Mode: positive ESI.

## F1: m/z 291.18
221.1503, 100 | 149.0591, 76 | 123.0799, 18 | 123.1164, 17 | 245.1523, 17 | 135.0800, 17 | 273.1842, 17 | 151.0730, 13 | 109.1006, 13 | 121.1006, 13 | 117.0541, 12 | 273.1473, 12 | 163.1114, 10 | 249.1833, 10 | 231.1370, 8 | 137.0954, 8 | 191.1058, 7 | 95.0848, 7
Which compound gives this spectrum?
Fragments with one fitting formula: 123.1164 C9H15+, 117.0541 C5H9O3+, 109.1006 C8H13+, 95.0848 C7H11+. tR 448 s.

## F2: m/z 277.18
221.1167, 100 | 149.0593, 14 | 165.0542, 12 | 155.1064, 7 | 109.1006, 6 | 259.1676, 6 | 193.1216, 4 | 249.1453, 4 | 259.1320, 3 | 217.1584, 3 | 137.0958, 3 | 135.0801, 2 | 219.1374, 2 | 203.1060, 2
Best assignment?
Fragments with one fitting formula: 155.1064 C9H15O2+, 109.1006 C8H13+. tR 405 s.

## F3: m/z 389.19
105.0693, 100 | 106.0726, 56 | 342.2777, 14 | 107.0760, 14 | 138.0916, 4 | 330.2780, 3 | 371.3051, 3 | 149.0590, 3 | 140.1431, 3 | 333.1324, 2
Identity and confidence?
Fragments with one fitting formula: 105.0693 C8H9+. tR 456 s.

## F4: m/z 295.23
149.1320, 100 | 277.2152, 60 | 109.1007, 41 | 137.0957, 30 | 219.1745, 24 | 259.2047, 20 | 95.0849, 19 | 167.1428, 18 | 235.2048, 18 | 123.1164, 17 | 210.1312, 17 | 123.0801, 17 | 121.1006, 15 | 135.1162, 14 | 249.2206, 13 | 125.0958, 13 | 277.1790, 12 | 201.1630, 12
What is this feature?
Fragments with one fitting formula: 95.0849 C7H11+. tR 463 s.

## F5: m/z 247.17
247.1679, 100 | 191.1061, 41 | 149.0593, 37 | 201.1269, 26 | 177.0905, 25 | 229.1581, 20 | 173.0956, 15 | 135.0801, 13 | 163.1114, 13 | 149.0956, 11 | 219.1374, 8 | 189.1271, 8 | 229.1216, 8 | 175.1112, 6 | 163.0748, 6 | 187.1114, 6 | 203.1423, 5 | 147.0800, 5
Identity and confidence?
Fragments with one fitting formula: 163.1114 C11H15O+, 149.0956 C10H13O+, 135.0801 C9H11O+. tR 411 s.

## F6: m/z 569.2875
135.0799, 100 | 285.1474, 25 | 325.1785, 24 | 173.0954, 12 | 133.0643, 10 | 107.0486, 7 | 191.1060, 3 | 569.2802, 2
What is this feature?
Fragments with one fitting formula: 135.0799 C9H11O+. tR 416 s.

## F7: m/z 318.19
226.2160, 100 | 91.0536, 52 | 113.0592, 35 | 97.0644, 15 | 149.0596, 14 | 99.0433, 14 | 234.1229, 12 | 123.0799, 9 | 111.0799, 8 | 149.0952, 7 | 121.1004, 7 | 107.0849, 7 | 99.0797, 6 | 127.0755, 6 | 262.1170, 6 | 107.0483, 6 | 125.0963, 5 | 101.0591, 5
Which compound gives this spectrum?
Fragments with one fitting formula: 127.0755 C7H11O2+, 125.0963 C8H13O+, 123.0799 C8H11O+, 121.1004 C9H13+, 113.0592 C6H9O2+, 107.0849 C8H11+, 97.0644 C6H9O+, 91.0536 C7H7+. tR 420 s.

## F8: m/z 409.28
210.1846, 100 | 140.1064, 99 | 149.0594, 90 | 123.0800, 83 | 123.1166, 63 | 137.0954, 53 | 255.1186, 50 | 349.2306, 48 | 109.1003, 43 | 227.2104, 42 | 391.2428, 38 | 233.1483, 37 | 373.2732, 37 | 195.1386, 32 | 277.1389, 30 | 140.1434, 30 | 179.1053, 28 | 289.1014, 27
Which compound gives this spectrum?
Fragments with one fitting formula: 140.1434 C9H18N+, 140.1064 C8H14NO+, 123.1166 C9H15+, 123.0800 C8H11O+, 109.1003 C8H13+. tR 484 s.

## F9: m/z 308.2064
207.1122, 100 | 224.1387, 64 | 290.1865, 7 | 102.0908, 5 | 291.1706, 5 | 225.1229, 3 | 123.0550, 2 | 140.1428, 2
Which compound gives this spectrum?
Unknown. tR 412 s.

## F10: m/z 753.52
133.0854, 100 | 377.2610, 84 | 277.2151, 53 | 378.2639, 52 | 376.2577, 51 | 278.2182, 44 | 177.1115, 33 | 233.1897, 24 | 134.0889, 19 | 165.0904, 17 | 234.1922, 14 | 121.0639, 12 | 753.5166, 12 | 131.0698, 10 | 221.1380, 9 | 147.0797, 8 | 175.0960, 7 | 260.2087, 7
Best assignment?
The ion at 377.2610 would be the monomer if this is a proton-bound dimer. Fragments with one fitting formula: 133.0854 C6H13O3+, 131.0698 C6H11O3+. tR 473 s.

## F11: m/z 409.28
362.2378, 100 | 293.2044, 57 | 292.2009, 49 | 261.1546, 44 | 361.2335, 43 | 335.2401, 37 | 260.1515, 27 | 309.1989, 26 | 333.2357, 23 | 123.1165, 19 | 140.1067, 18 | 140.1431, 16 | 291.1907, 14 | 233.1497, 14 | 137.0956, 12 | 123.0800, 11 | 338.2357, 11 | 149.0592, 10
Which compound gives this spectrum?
Fragments with one fitting formula: 140.1431 C9H18N+, 140.1067 C8H14NO+, 137.0956 C9H13O+, 123.1165 C9H15+, 123.0800 C8H11O+. tR 421 s.

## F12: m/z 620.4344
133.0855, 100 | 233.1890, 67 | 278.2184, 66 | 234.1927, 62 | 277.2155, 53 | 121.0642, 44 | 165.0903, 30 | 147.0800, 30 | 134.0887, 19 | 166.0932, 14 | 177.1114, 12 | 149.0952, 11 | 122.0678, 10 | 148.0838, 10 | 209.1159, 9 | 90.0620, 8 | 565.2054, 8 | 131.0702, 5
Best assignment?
Fragments with one fitting formula: 133.0855 C6H13O3+, 131.0702 C6H11O3+. tR 514 s.

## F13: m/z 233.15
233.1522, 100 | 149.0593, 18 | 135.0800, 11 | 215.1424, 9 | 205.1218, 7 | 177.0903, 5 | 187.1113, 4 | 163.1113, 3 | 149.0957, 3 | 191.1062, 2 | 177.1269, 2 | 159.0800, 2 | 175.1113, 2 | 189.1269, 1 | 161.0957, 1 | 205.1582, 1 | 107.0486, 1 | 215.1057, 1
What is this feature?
Fragments with one fitting formula: 163.1113 C11H15O+. tR 520 s.

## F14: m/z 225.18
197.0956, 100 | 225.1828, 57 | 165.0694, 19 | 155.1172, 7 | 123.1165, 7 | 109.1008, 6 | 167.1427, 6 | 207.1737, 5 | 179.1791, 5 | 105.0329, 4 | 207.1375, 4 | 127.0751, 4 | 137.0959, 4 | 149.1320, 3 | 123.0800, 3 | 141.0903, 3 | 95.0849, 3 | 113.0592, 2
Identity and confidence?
Not annotated. tR 475 s.

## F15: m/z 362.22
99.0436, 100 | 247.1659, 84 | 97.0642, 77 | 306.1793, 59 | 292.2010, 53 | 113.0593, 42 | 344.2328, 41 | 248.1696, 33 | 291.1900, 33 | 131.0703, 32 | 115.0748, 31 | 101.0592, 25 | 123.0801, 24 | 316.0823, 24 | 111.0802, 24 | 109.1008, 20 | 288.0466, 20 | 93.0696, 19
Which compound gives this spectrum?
Fragments with one fitting formula: 131.0703 C6H11O3+, 123.0801 C8H11O+, 113.0593 C6H9O2+, 111.0802 C7H11O+, 109.1008 C8H13+, 101.0592 C5H9O2+, 99.0436 C5H7O2+, 93.0696 C7H9+. tR 453 s.

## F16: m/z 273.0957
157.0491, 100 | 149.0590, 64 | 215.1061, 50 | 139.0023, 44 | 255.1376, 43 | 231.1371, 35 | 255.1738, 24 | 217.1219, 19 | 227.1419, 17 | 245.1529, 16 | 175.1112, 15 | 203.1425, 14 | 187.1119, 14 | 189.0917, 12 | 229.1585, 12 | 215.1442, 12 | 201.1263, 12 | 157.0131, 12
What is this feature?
Unassigned. tR 440 s.

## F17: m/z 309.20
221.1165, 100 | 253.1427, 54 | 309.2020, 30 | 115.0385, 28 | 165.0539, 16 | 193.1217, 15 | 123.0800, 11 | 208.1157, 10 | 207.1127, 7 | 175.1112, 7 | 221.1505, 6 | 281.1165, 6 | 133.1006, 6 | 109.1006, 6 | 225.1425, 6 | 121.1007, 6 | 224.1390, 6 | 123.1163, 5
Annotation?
Fragments with one fitting formula: 133.1006 C10H13+, 123.1163 C9H15+, 123.0800 C8H11O+, 121.1007 C9H13+, 109.1006 C8H13+. tR 406 s.

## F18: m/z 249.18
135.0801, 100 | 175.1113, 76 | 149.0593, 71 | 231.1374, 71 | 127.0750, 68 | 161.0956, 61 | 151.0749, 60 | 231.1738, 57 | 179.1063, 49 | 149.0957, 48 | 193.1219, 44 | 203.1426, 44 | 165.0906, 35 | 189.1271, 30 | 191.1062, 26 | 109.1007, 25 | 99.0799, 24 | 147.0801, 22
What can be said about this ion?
Unknown. tR 438 s.

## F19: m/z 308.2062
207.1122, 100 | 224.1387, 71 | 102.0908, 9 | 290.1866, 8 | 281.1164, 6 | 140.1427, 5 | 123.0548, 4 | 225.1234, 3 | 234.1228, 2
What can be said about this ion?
Unassigned. tR 472 s.

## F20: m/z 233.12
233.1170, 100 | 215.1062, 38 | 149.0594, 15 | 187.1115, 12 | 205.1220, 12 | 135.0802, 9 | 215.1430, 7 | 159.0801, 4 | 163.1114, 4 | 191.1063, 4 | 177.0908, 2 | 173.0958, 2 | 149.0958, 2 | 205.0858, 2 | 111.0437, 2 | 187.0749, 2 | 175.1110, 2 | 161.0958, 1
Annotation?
Unknown. tR 439 s.

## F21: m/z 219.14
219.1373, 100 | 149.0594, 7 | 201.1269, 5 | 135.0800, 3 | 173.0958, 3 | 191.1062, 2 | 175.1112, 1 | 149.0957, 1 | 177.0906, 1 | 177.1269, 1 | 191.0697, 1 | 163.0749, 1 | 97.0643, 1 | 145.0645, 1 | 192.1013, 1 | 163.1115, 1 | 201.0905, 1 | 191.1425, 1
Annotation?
Unknown. tR 521 s.

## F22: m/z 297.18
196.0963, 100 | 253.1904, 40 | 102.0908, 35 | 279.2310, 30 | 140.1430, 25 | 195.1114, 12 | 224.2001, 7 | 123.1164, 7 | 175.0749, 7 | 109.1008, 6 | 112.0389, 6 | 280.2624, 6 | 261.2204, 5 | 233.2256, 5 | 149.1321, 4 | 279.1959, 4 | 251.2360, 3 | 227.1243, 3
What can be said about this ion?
Fragments with one fitting formula: 140.1430 C9H18N+, 123.1164 C9H15+, 112.0389 C5H6NO2+, 109.1008 C8H13+. tR 415 s.

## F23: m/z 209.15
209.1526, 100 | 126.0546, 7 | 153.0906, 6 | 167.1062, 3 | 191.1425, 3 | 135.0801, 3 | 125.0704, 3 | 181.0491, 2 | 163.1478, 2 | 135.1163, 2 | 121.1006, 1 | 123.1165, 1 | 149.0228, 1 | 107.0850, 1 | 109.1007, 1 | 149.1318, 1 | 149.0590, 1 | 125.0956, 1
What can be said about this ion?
Fragments with one fitting formula: 135.1163 C10H15+, 135.0801 C9H11O+. tR 436 s.

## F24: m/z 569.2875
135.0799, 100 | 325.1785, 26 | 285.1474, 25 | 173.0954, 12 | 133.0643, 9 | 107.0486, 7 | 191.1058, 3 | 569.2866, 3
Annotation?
Fragments with one fitting formula: 135.0799 C9H11O+. tR 507 s.

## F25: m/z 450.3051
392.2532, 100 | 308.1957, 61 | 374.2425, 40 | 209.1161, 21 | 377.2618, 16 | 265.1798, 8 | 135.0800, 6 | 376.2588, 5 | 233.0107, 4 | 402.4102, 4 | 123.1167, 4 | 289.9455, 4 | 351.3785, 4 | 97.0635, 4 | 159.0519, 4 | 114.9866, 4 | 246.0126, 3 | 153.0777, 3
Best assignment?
Fragments with one fitting formula: 135.0800 C9H11O+. tR 513 s.

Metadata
Organism or sample type: Homo sapiens
MS platform: LTQ Orbitrap Velos
Sample: material: primary human microvascular endothelial cells; extract: MPLEx chloroform phase (lipids); treatment: icMERS-CoV infection; method: lipidomics, positive mode, HSS T3 column, LTQ Orbitrap Velos; time: 0 h
Dataset: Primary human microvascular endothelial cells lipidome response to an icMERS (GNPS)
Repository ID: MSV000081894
